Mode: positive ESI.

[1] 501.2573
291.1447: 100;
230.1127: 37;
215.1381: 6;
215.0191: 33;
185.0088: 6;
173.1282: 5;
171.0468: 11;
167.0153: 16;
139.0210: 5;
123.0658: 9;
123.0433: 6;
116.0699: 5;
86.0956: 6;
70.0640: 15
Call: Low-mass fragments fit 173.1282 C8H17N2O2+, 123.0658 C5H7N4+, 123.0433 C7H7O2+, 86.0956 C5H12N+. Retention 353 s.

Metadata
Source: Burkholderia cenocepacia
Mass spectrometer: impact II
Preparation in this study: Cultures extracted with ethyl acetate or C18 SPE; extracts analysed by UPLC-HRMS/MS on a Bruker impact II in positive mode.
Method: positive mode, impact II
Medium: M9 minimal medium
Genotype: wild type
Extract: C18 SPE
Strain: J2315
Data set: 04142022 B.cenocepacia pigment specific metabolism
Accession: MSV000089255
